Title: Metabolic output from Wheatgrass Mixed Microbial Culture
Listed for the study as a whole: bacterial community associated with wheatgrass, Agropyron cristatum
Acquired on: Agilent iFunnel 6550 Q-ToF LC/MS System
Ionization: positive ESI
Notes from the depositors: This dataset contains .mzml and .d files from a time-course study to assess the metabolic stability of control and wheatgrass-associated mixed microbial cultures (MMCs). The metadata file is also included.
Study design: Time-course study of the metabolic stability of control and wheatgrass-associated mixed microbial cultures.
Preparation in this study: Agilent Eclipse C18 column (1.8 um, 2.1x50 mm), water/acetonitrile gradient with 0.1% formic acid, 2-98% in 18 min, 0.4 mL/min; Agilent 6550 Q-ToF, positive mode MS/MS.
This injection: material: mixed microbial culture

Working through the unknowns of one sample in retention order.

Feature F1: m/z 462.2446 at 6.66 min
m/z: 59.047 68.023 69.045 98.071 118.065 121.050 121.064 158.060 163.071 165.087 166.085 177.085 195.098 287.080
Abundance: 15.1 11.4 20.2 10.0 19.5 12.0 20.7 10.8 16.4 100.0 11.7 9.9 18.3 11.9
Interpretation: Fragments with one fitting formula: 118.065 C8H8N+, 69.045 C3H5N2+.

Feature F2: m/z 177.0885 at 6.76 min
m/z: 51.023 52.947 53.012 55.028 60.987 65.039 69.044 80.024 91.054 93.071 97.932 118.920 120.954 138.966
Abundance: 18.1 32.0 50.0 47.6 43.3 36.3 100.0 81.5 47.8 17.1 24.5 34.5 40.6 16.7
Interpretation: Fragments with one fitting formula: 80.024 C3H2N3+, 69.044 C3H5N2+, 65.039 C5H5+, 51.023 C4H3+.

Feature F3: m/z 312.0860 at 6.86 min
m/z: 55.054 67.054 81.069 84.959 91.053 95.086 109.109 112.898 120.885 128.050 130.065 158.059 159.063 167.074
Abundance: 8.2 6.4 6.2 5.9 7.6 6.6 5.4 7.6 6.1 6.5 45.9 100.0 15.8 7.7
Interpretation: Fragments with one fitting formula: 130.065 C9H8N+, 128.050 C9H6N+, 95.086 C7H11+, 67.054 C5H7+, 55.054 C4H7+. Often a marker: 130.065 (indole methylene); isomers are possible.
